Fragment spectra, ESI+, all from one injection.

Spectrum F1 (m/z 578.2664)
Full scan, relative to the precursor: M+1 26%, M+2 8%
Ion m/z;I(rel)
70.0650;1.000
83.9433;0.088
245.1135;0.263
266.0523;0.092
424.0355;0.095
Small ions: 70.0650 C4H8N+. Possible markers: 70.0650 (proline immonium). Retention 10.3 min. Collision energy 50.

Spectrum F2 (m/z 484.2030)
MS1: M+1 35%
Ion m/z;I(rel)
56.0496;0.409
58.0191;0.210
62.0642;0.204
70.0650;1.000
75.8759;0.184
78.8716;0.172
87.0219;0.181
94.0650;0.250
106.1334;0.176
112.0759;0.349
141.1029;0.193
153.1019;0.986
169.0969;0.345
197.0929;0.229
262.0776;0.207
Small ions: 169.0969 C8H13N2O2+, 153.1019 C8H13N2O+, 112.0759 C6H10NO+, 94.0650 C6H8N+, 70.0650 C4H8N+, 56.0496 C3H6N+. Possible markers: 70.0650 (proline immonium). Retention 10.3 min. Collision energy 50.

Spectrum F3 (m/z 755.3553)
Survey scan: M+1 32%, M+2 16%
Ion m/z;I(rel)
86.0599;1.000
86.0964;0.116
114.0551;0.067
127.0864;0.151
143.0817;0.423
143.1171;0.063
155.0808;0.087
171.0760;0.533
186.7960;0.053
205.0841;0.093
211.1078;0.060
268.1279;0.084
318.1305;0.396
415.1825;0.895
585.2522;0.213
Small ions: 171.0760 C7H11N2O3+, 143.0817 C6H11N2O2+, 127.0864 C6H11N2O+, 114.0551 C5H8NO2+, 86.0964 C5H12N+, 86.0599 C4H8NO+. Retention 10.3 min. Collision energy 50.

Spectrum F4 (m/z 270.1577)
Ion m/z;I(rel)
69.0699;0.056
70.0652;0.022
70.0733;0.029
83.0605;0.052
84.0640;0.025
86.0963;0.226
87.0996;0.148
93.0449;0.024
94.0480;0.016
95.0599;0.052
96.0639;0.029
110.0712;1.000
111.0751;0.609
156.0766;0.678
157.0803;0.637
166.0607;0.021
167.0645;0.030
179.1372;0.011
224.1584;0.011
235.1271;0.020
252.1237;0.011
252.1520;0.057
Small ions: 156.0766 C6H10N3O2+, 110.0712 C5H8N3+, 95.0599 C5H7N2+, 86.0963 C5H12N+, 83.0605 C4H7N2+, 69.0699 C5H9+. Possible markers: 110.0712 (histidine immonium), 86.0963 (leucine or isoleucine immonium). The spectrum may be mixed. Retention 10.3 min. Collision energy 50.

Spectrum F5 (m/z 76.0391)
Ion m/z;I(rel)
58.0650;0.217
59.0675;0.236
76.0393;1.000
Ion formula probably C2H6NO2+. Retention 10.3 min. Collision energy 50.

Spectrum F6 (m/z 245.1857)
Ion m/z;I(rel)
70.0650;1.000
Ion C12H25N2O3+, likely [M+H]+ of C12H24N2O3; structure open. Class: Carboxylic acids and derivatives. This scan alone may not settle the call. (p = 0.88) The spectrum may be mixed. Retention 10.3 min. Collision energy 50.
Peak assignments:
- 70.0650: C4H8N+

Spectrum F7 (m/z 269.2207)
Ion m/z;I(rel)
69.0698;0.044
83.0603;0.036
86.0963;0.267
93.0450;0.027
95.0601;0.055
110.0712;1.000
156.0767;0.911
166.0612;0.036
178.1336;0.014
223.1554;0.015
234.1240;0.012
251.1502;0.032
Small ions: 95.0601 C5H7N2+, 86.0963 C5H12N+. Possible markers: 86.0963 (leucine or isoleucine immonium). The spectrum may be mixed. Retention 10.3 min. Collision energy 50.

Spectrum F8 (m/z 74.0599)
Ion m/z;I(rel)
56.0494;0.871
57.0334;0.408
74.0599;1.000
Ion C3H8NO+, likely [M+H]+ of C3H7NO; structure open. (p = 0.89). Retention 10.4 min. Collision energy 50.
Possible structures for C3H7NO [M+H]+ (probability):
- Aminoacetone, CC(=O)CN 39%
- Propanamide, CCC(N)=O 9%
- 2-aminoprop-2-en-1-ol, C=C(N)CO 3%
- none of these 49%
Peak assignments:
- 56.0494: C3H6N+ (loss of H2O)
- 57.0334: C3H5O+ (loss of NH3)
- 74.0599: C3H8NO+ (precursor)

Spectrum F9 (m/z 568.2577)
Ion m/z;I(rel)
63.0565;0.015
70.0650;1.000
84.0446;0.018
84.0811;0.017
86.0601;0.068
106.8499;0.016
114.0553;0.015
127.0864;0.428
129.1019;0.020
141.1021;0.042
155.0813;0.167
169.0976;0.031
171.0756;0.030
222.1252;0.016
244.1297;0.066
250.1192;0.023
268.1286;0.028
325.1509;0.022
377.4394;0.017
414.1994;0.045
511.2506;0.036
Small ions: 155.0813 C7H11N2O2+, 127.0864 C6H11N2O+, 86.0601 C4H8NO+, 70.0650 C4H8N+. Possible markers: 70.0650 (proline immonium). The spectrum may be mixed. Retention 10.4 min. Collision energy 50.

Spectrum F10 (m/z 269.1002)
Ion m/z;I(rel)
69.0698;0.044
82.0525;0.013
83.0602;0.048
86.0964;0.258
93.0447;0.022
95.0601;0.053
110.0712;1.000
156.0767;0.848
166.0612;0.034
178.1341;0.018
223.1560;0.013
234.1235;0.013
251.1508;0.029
Small ions: 156.0767 C6H10N3O2+, 110.0712 C5H8N3+, 95.0601 C5H7N2+, 86.0964 C5H12N+. Possible markers: 110.0712 (histidine immonium), 86.0964 (leucine or isoleucine immonium). The spectrum may be mixed. Retention 10.4 min. Collision energy 50.

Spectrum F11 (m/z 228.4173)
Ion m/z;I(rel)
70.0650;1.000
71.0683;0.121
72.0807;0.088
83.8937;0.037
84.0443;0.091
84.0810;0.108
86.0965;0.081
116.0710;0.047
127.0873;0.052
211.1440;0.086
Unknown. Retention 10.4 min. Collision energy 50.

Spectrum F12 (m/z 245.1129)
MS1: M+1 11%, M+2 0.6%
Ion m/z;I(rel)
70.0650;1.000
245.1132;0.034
Ion C10H17N2O5+, likely [M+H]+ of C10H16N2O5; structure open. Class: Carboxylic acids and derivatives. This scan alone may not settle the call. (p = 0.74). Retention 10.4 min. Collision energy 50.
Possible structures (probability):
- Prolylglutamic acid, O=C(O)CCC(NC(=O)C1CCCN1)C(=O)O as [M+H]+ 25%
- CC(CO)C(N)C(=O)NC(CCC(=O)O)C(=O)O as [M+H-H2O]+ (in silico) 3%
- none of these 72%
Peak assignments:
- 70.0650: C4H8N+
- 245.1132: C10H17N2O5+ (precursor)

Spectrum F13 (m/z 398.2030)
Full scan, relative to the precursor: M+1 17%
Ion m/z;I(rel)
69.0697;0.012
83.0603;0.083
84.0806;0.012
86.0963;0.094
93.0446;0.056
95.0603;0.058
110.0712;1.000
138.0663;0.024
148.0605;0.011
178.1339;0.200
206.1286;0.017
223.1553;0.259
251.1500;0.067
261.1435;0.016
Tentatively CCC(C)C(NC(=O)C(N)Cc1cnc[nH]1)C(=O)NC(CCC(=O)O)C(=O)O or a related isomer (C17H27N5O6, [M+H]+). Class: Polypeptides. (p = 0.52). Retention 10.4 min. Collision energy 50.
Possible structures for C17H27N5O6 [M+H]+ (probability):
- CCC(C)C(NC(=O)C(N)Cc1cnc[nH]1)C(=O)NC(CCC(=O)O)C(=O)O 40%
- CC(C)CC(NC(=O)C(N)Cc1cnc[nH]1)C(=O)NC(CCC(=O)O)C(=O)O 8%
- none of these 52%
Peak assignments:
- 83.0603: C4H7N2+
- 86.0963: C5H12N+
- 93.0446: C5H5N2+
- 95.0603: C5H7N2+
- 110.0712: C5H8N3+
- 178.1339: C10H16N3+
- 223.1553: C11H19N4O+
- 251.1500: C12H19N4O2+

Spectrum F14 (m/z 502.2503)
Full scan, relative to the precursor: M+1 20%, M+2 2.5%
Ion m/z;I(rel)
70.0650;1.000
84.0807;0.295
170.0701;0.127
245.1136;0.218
Ion formula probably C21H36N5O9+. (p = 0.57). Retention 10.4 min. Collision energy 50.
Peak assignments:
- 70.0650: C4H8N+
- 84.0807: C5H10N+
- 245.1136: C10H17N2O5+

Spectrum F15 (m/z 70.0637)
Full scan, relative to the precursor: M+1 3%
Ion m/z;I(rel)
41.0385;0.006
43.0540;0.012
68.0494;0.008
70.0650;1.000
Ion formula probably C4H8N+. (p = 0.88). Retention 10.4 min. Collision energy 50.
Peak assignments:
- 41.0385: C3H5+ (loss of CH3N)
- 43.0540: C3H7+ (loss of HCN)
- 70.0650: C4H8N+ (precursor)

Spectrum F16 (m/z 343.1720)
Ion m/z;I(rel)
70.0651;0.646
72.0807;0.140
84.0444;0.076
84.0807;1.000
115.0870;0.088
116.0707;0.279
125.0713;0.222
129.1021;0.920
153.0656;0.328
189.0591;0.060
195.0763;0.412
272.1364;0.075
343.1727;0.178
Ion formula probably C13H23N6O5+. The call may need more than this one scan. (p = 0.78) The spectrum may be mixed. Retention 10.4 min. Collision energy 50.
Peak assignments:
- 70.0651: C4H8N+
- 72.0807: C4H10N+
- 84.0444: C4H6NO+
- 84.0807: C5H10N+
- 115.0870: C5H11N2O+
- 116.0707: C5H10NO2+
- 125.0713: C6H9N2O+
- 129.1021: C6H13N2O+
- 153.0656: C7H9N2O2+
- 195.0763: C9H11N2O3+
- 343.1727: C13H23N6O5+ (precursor)

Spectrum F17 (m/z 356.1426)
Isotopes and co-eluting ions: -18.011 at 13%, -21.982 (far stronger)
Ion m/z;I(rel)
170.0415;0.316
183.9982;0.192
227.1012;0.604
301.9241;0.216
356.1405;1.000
Composition C13H23N3NaO7+; not identified further. This scan alone may not settle the call. Retention 10.4 min. Collision energy 50.

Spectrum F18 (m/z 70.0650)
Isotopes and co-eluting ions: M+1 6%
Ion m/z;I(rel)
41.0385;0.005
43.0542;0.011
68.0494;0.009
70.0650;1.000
Composition C4H8N+; not identified further. May be an in-source fragment. (p = 0.99). Retention 10.4 min. Collision energy 50.
Peak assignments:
- 41.0385: C3H5+ (loss of CH3N)
- 43.0542: C3H7+ (loss of HCN)
- 70.0650: C4H8N+ (precursor)

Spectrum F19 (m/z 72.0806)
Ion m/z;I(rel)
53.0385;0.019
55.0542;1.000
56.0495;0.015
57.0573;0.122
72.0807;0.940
Composition C4H10N+; not identified further. May be an in-source fragment. (p = 1.00). Retention 10.4 min. Collision energy 50.
Peak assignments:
- 55.0542: C4H7+ (loss of NH3)
- 72.0807: C4H10N+ (precursor)

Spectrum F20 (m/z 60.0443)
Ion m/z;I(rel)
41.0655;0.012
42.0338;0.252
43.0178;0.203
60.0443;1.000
Composition C2H6NO+; not identified further. May be an in-source fragment. (p = 0.96). Retention 10.4 min. Collision energy 50.
Peak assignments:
- 42.0338: C2H4N+ (loss of H2O)
- 43.0178: C2H3O+ (loss of NH3)
- 60.0443: C2H6NO+ (precursor)

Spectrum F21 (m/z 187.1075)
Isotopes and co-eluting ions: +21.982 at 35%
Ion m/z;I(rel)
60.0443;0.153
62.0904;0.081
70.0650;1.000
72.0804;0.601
Tentatively Alanyl-proline, CC(N)C(=O)N1CCCC1C(=O)O or a related isomer (C8H14N2O3, [M+H]+). Class: Carboxylic acids and derivatives. (p = 0.60). Retention 10.4 min. Collision energy 50.
Possible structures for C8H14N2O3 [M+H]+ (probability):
- Alanyl-proline, CC(N)C(=O)N1CCCC1C(=O)O 60%
- none of these 40%
Peak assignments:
- 60.0443: C2H6NO+
- 70.0650: C4H8N+
- 72.0804: C4H10N+

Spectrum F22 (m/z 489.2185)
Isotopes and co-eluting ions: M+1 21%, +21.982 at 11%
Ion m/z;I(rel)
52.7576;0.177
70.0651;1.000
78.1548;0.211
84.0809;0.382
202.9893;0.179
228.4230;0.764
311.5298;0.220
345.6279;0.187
Composition C20H33N4O10+; not identified further. Another ion of the same compound would help confirm this. Retention 10.4 min. Collision energy 50.

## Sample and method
MS platform: Thermo Orbitrap Exploris 240
Run type: pooled QC
Sample metadata: material: Bacterial cells
Dataset: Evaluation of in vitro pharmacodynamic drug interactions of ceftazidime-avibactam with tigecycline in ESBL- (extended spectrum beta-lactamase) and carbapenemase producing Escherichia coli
